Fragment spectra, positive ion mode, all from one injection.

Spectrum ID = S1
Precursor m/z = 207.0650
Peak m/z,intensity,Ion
91.055,5,
95.014,3,
119.049,13,C8H7O+ (loss of C3H4O3)
147.043,22,C9H7O2+ coumaroyl acylium
164.046,8,C9H8O3+•
174.970,3,
175.040,54,C10H7O3+ (loss of CH4O)
179.075,5,
204.059,4,
207.065,100,C11H11O4+ precursor
ID: [M+H-H2O]+ of C11H12O5, probably Sinapic acid, COc1cc(C=CC(=O)O)cc(OC)c1O. This scan alone may not settle the call. Confidence 0.83. Eluted at 197 s.
Candidates for C11H12O5 [M+H-H2O]+, with the chance of each: Sinapic acid, COc1cc(C=CC(=O)O)cc(OC)c1O, p=83%; none of these, p=17%

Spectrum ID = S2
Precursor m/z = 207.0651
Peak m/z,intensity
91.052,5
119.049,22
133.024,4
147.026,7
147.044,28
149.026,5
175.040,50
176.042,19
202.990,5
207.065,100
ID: The ion is C11H11O4+. This scan alone may not settle the call. Eluted at 198 s.

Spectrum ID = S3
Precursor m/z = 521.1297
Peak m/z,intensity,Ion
119.051,5,
137.058,4,
147.045,11,C9H7O2+
175.038,33,C10H7O3+
176.042,3,
177.055,5,C10H9O3+
207.066,100,C11H11O4+
235.073,3,
443.273,3,
507.501,4,
ID: The ion is C24H25O13+. This scan alone may not settle the call. Confidence 0.93. Eluted at 199 s.

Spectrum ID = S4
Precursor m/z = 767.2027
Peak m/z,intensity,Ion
127.038,28,
145.050,14,C6H9O4+
187.060,5,C8H11O5+
191.069,7,
289.089,5,
317.065,100,C16H13O7+
318.068,17,
387.146,18,
388.149,6,
767.200,14,C34H39O20+ precursor
ID: Tentative composition C34H39O20+. This scan alone may not settle the call. Confidence 0.74. Eluted at 199 s.

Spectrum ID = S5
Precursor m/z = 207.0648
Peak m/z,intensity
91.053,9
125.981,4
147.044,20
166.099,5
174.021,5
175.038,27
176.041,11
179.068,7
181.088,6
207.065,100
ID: The ion is C11H11O4+. Eluted at 200 s.

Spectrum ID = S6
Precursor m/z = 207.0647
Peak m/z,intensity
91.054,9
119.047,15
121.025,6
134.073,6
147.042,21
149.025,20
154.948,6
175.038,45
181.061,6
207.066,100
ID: The ion is C11H11O4+. Eluted at 201 s.

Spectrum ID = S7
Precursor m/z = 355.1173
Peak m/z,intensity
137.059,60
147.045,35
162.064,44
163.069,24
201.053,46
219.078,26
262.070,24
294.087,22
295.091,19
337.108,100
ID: Likely formula C20H18O6 ([M+H]+, ion C20H19O6+). Eluted at 202 s.

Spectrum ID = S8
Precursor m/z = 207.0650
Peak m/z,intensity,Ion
105.044,4,
119.052,19,
120.051,4,
132.025,4,
138.028,3,
147.045,28,
164.040,4,
175.038,44,C10H7O3+ (loss of CH4O)
179.070,12,C10H11O3+ (loss of CO)
207.064,100,C11H11O4+ precursor
ID: The ion is C11H11O4+. This scan alone may not settle the call. Confidence 0.98. Eluted at 203 s.

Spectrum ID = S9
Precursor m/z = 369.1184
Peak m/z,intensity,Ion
82.038,4,
127.038,4,C6H7O3+
147.046,6,
167.067,5,
175.040,20,
192.042,4,
207.065,100,C11H11O4+
208.070,6,
351.109,13,
369.119,10,C17H21O9+ precursor
ID: Tentative composition C17H21O9+. This scan alone may not settle the call. Confidence 0.90. Eluted at 203 s.

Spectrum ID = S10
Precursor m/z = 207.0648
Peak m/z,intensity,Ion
105.035,4,
119.049,7,C8H7O+ (loss of C3H4O3)
139.964,3,
147.043,23,C9H7O2+ (loss of C2H4O2)
148.045,4,
175.038,34,C10H7O3+ (loss of CH4O)
179.068,8,
181.076,6,
182.093,4,
207.065,100,C11H11O4+ precursor
ID: Likely formula C11H10O4 ([M+H]+, ion C11H11O4+). This scan alone may not settle the call. Confidence 0.77. Eluted at 204 s.

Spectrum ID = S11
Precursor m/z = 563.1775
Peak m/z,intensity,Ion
119.047,10,
175.038,20,
207.027,11,
207.066,100,C11H11O4+
208.070,7,
255.063,21,
257.082,24,
351.105,9,
369.120,20,
563.178,6,C27H31O13+ precursor
ID: Likely formula C27H30O13 ([M+H]+, ion C27H31O13+). This scan alone may not settle the call. Confidence 0.71. Eluted at 204 s.

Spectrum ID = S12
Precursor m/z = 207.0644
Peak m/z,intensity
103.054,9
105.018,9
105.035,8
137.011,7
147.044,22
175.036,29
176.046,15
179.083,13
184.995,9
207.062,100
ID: Precursor loses C2H4O2 to 147.044. Small ions: 105.018 C3H5O4+, 103.054 C8H7+. Eluted at 207 s.

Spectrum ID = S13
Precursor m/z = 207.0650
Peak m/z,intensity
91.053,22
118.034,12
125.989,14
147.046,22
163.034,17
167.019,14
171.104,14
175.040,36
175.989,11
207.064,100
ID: The ion is C11H11O4+. Eluted at 207 s.

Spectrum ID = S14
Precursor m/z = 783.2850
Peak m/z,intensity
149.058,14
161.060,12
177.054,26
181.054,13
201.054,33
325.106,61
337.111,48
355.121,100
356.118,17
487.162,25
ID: Tentative composition C40H47O16+. Eluted at 209 s.

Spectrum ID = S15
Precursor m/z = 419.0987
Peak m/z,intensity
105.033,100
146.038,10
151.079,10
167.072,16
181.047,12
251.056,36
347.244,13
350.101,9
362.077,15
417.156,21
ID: Tentative composition C20H19O10+. This scan alone may not settle the call. Eluted at 211 s.

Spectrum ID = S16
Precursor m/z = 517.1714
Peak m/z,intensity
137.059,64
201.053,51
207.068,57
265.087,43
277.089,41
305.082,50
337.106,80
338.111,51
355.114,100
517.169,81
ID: Tentative composition C26H29O11+. Eluted at 213 s.

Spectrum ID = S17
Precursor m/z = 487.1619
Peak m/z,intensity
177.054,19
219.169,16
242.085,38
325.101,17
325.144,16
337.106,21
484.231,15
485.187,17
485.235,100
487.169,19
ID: No annotation. Eluted at 213 s.

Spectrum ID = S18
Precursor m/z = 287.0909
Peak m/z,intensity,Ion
119.085,3,C9H11+
131.956,3,
133.066,3,
153.019,66,C7H5O4+
161.058,13,
163.065,3,
171.026,8,
179.031,3,
192.097,3,
287.092,100,C16H15O5+ precursor
ID: [M+H]+ of C16H14O5; a weak lead is isosakuranetin, COc1ccc(C2CC(=O)c3c(O)cc(O)cc3O2)cc1 or something close to it. This scan alone may not settle the call. Confidence 0.51. Eluted at 217 s.
Candidates for C16H14O5 [M+H]+, with the chance of each: isosakuranetin, COc1ccc(C2CC(=O)c3c(O)cc(O)cc3O2)cc1, p=31%; none of these, p=69%

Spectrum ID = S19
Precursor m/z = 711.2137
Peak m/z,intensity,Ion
207.064,23,
375.070,25,C18H15O9+
376.072,10,
390.094,11,C19H18O9+•
391.097,5,
405.118,100,C20H21O9+
406.120,24,
407.128,5,
708.202,10,
711.215,23,C32H39O18+ precursor
ID: Likely formula C32H38O18 ([M+H]+, ion C32H39O18+). Confidence 0.82. Eluted at 218 s.

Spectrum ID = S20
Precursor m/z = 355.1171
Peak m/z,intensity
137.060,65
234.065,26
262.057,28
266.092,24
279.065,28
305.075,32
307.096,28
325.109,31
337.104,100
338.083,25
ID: Likely formula C20H18O6 ([M+H]+, ion C20H19O6+). Eluted at 218 s.

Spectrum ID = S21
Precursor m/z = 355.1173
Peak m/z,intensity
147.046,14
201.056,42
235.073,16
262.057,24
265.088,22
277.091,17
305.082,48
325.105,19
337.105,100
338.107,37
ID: Likely formula C20H18O6 ([M+H]+, ion C20H19O6+). Eluted at 219 s.

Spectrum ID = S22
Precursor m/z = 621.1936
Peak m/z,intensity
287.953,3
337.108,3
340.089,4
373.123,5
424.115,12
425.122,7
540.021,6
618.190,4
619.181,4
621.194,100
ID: Tentative composition C31H34NaO12+. Eluted at 219 s.

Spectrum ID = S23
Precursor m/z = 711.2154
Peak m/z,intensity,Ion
207.065,13,C11H11O4+
347.076,5,C17H15O8+
369.122,4,
375.070,38,C18H15O9+
376.073,7,
390.095,12,C19H18O9+•
405.118,100,C20H21O9+
406.121,24,
407.123,4,
711.211,31,C32H39O18+ precursor
ID: Likely formula C32H38O18 ([M+H]+, ion C32H39O18+). Confidence 0.86. Eluted at 222 s.

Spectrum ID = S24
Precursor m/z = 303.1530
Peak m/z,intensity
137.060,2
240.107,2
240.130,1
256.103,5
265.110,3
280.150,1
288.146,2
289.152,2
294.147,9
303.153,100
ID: No annotation. Eluted at 224 s.

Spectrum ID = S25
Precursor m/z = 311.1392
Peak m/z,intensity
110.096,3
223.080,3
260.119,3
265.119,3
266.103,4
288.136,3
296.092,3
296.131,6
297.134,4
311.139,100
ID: Tentative composition C18H19N2O3+. This scan alone may not settle the call. Eluted at 224 s.

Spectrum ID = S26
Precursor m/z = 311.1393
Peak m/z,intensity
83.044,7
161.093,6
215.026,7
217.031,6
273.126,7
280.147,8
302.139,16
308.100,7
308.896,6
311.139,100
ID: Tentative composition C18H19N2O3+. This scan alone may not settle the call. Eluted at 227 s.

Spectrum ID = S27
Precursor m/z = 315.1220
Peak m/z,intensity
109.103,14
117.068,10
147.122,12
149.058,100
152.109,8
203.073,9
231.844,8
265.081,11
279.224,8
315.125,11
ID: The ion is C18H19O5+. This scan alone may not settle the call. Some main peaks are unassigned, so the spectrum may be mixed. Eluted at 232 s.

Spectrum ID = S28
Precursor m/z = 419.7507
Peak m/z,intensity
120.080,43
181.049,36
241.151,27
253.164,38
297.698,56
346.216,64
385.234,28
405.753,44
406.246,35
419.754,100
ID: No annotation. Eluted at 236 s.

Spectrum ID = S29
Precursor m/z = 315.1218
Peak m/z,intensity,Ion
105.034,15,C7H5O+ benzoyl
134.991,6,
145.983,8,
149.059,100,C9H9O2+ (piece *CCOC(=O)c1ccccc1)
150.062,29,
225.032,5,
259.087,6,
268.957,5,
272.059,8,
283.094,9,
ID: [M+H]+ of C18H18O5, probably Diethylene glycol dibenzoate, O=C(OCCOCCOC(=O)c1ccccc1)c1ccccc1. This scan alone may not settle the call. Confidence 0.75. Eluted at 237 s.
Candidates for C18H18O5 [M+H]+, with the chance of each: Diethylene glycol dibenzoate, O=C(OCCOCCOC(=O)c1ccccc1)c1ccccc1, p=75%; none of these, p=25%

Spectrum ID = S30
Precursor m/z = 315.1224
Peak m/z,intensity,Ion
105.030,11,
149.060,100,C9H9O2+ (piece *CCOC(=O)c1ccccc1)
150.067,24,C9H10O2+•
153.108,5,
173.119,5,
238.109,6,
253.130,6,
263.170,8,
277.063,5,
298.173,10,
ID: [M+H]+ of C18H18O5, probably Diethylene glycol dibenzoate, O=C(OCCOCCOC(=O)c1ccccc1)c1ccccc1. This scan alone may not settle the call. Confidence 0.76. Eluted at 241 s.
Candidates for C18H18O5 [M+H]+, with the chance of each: Diethylene glycol dibenzoate, O=C(OCCOCCOC(=O)c1ccccc1)c1ccccc1, p=76%; none of these, p=24%

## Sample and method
Organism: Citrus sinensis
Acquired on: maXis 4G
Preparation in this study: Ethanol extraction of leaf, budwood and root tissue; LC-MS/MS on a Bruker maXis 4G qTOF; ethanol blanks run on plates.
Disease rating: 1
Extract: ethanol
Setting: orchard grove
Material: Budwood
Genotype: rootstock 897 (Cleo x Flying Dragon Trifoliate)
Strain: Ruby Red scion
Health: Non-Survivor
Study: UCR citrus survivor study orchard samples 2016 2017
